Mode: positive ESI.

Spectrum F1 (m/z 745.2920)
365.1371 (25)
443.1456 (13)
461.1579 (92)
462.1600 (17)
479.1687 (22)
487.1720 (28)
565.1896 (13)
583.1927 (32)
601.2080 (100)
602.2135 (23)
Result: Ion formula probably C41H45O13+. Another ion of the same compound would help confirm this. It comes off at 16.8 min.

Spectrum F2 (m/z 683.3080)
569.2739 (2)
581.2379 (2)
665.2975 (71) <C37H45O11+ (loss of H2O)>
666.3005 (19)
667.3041 (2)
683.3082 (100) <C37H47O12+ precursor>
Result: C37H47O12+; most likely C37H46O12 as [M+H]+. No structure assigned. Class: Prenol lipids. It comes off at 16.5 min.
Structure candidates for C37H46O12 [M+H]+, most likely first: CC=C(C)C(=O)OC1C2(C)CC3(O)C1(O)C1OC4(C(C)CC)OC15C1=CC(=O)OC(c6ccoc6)C1(C)CCC5(O4)C3(C)C2CC(=O)OC: 30% | none of these: 70%

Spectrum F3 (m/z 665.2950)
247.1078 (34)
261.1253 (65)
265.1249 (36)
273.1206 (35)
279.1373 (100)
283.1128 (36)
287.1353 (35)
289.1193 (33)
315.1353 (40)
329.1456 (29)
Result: Ion formula probably C37H45O11+. Another ion of the same compound would help confirm this. It comes off at 16.5 min.

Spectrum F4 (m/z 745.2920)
365.1360 (26)
443.1475 (17)
461.1583 (98) <C27H25O7+>
462.1610 (19)
479.1689 (25) <C27H27O8+>
487.1740 (27) <C29H27O7+>
565.1859 (18) <C34H29O8+>
583.1966 (44) <C34H31O9+>
601.2078 (100) <C34H33O10+>
602.2109 (28)
Result: Ion formula probably C41H45O13+. Another ion of the same compound would help confirm this. It comes off at 16.9 min.

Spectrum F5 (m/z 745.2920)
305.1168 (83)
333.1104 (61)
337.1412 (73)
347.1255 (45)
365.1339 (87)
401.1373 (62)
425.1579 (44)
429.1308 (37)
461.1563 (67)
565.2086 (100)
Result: Ion formula probably C41H45O13+. Another ion of the same compound would help confirm this. It comes off at 16.4 min.

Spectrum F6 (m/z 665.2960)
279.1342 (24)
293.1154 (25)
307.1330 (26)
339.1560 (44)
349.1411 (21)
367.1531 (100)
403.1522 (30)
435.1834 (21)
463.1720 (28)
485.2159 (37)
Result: Ion formula probably C37H45O11+. Another ion of the same compound would help confirm this. It comes off at 16.6 min.

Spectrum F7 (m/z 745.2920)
365.1355 (19)
443.1471 (12)
461.1580 (95)
462.1612 (14)
479.1694 (18) <C27H27O8+>
487.1743 (22) <C29H27O7+>
565.1855 (13) <C34H29O8+>
583.1957 (36) <C34H31O9+>
601.2075 (100) <C34H33O10+>
602.2104 (20)
Result: Ion formula probably C41H45O13+. Another ion of the same compound would help confirm this. It comes off at 16.8 min.

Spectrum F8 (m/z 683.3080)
463.1756 (1)
569.2719 (2)
581.2392 (2)
665.2963 (62) <C37H45O11+ (loss of H2O)>
666.3015 (15)
667.2915 (1)
683.3085 (100) <C37H47O12+ precursor>
Result: C37H47O12+; most likely C37H46O12 as [M+H]+. No structure assigned. Class: Prenol lipids. It comes off at 16.7 min.
Structure candidates for C37H46O12 [M+H]+, most likely first: CC=C(C)C(=O)OC1C2(C)CC3(O)C1(O)C1OC4(C(C)CC)OC15C1=CC(=O)OC(c6ccoc6)C1(C)CCC5(O4)C3(C)C2CC(=O)OC: 30% | none of these: 70%

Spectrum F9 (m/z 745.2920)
365.1358 (22)
443.1471 (15)
461.1582 (95) <C27H25O7+>
462.1607 (16)
479.1690 (21) <C27H27O8+>
487.1737 (24) <C29H27O7+>
565.1851 (15) <C34H29O8+>
583.1965 (40) <C34H31O9+>
601.2076 (100) <C34H33O10+>
602.2106 (25)
Result: Ion formula probably C41H45O13+. Another ion of the same compound would help confirm this. It comes off at 16.9 min.

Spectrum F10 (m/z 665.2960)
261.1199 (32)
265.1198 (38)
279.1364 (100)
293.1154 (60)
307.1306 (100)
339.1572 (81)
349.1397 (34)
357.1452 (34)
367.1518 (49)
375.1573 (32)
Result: Ion formula probably C37H45O11+. Another ion of the same compound would help confirm this. It comes off at 16.5 min.

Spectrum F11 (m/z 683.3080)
569.2735 (2)
581.2372 (2)
665.2974 (73) <C37H45O11+ (loss of H2O)>
666.3005 (20)
667.3036 (2)
683.3084 (100) <C37H47O12+ precursor>
Result: C37H47O12+; most likely C37H46O12 as [M+H]+. No structure assigned. Class: Prenol lipids. It comes off at 16.6 min.
Structure candidates for C37H46O12 [M+H]+, most likely first: CC=C(C)C(=O)OC1C2(C)CC3(O)C1(O)C1OC4(C(C)CC)OC15C1=CC(=O)OC(c6ccoc6)C1(C)CCC5(O4)C3(C)C2CC(=O)OC: 30% | none of these: 70%

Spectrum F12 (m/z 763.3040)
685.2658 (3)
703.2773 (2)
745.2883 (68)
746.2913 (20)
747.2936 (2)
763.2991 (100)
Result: Ion formula probably C41H47O14+. It comes off at 16.7 min.

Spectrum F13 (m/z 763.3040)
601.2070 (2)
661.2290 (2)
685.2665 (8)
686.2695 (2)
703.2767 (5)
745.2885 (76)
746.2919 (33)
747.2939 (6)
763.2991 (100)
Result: Ion formula probably C41H47O14+. It comes off at 16.9 min.

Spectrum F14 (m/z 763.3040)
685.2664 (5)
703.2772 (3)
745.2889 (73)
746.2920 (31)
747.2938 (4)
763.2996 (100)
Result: Ion formula probably C41H47O14+. It comes off at 16.8 min.

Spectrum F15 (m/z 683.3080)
569.2776 (1)
581.2349 (2)
665.2972 (68) <C37H45O11+ (loss of H2O)>
666.3002 (17)
667.3027 (2)
683.3080 (100) <C37H47O12+ precursor>
Result: C37H47O12+; most likely C37H46O12 as [M+H]+. No structure assigned. Class: Prenol lipids. It comes off at 16.6 min.
Structure candidates for C37H46O12 [M+H]+, most likely first: CC=C(C)C(=O)OC1C2(C)CC3(O)C1(O)C1OC4(C(C)CC)OC15C1=CC(=O)OC(c6ccoc6)C1(C)CCC5(O4)C3(C)C2CC(=O)OC: 30% | none of these: 70%

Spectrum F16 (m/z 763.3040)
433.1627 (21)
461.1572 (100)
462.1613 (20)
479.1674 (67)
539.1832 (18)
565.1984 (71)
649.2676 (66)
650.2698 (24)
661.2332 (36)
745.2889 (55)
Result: Ion formula probably C41H47O14+. A better scan would help confirm this. It comes off at 16.4 min.

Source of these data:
Species: Swietenia macrophylla
Acquired on: Xevo G2-S QTof
Sample metadata: method: UPLC Xevo G2-S QTof, ESI positive, DDA, BEH C18; material: leaves; extract: dichloromethane extract, C18 SPE cleaned
Title: Propagating annotations of molecular networks using isolated standard: The case study of the Swietenia macrophylla
Tags: phragmalin, limonoids
MassIVE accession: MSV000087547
